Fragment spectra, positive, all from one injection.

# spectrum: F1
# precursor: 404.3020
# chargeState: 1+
271.1909 | 100 "C15H27O4+"
99.0811 | 72 "C6H11O+"
71.0864 | 35 "C5H11+"
117.0915 | 25 "C6H13O2+"
164.9210 | 7
177.1491 | 5 "C9H21O3+"
$$$$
Tentatively Tricaproin (C6:0), CCCCCC(=O)OCC(COC(=O)CCCCC)OC(=O)CCCCC (C21H38O6, [M+NH4]+). tR 246 s. Energy setting: 27.5.
Possible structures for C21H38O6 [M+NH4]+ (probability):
  62% Tricaproin (C6:0), CCCCCC(=O)OCC(COC(=O)CCCCC)OC(=O)CCCCC
  38% other

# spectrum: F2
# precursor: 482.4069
104.1076 | 100
89.0604 | 90
133.0863 | 83
283.1757 | 19 "C12H27O7+"
184.0740 | 16
177.1129 | 16
149.1178 | 14 "C7H17O3+"
57.0709 | 13 "C4H9+"
71.0864 | 13 "C5H11+"
96.9627 | 9
85.1019 | 8 "C6H13+"
86.0971 | 8
107.0708 | 8 "C4H11O3+"
220.9350 | 7
195.1230 | 7 "C8H19O5+"
80.9486 | 7
90.9773 | 6
239.1496 | 6 "C10H23O6+"
288.9227 | 6
87.0447 | 4 "C4H7O2+"
164.9210 | 4
199.0372 | 4
$$$$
Tentative composition C25H56NO7+. tR 244 s. Energy setting: 27.5.

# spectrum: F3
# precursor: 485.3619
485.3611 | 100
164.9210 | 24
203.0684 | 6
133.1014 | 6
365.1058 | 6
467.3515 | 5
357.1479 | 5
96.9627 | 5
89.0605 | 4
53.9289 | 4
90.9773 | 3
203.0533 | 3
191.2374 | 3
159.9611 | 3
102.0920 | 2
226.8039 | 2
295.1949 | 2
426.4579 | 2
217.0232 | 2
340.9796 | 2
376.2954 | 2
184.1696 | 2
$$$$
Tentative composition C29H50NaO4+. A better scan would help confirm this. tR 245 s. Energy setting: 27.5.

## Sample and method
Organism or sample type: Homo sapiens
Instrument: Thermo Q Exactive Orbitrap
Preparation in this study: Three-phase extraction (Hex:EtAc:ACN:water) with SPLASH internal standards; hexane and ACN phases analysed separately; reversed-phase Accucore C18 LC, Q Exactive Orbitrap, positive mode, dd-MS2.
Extract: acetonitrile phase (polar lipids)
Clinical group: healthy
Material: adipose tissue
Sample: extraction phase: ACN; sample source: Gluteal WAT
Project: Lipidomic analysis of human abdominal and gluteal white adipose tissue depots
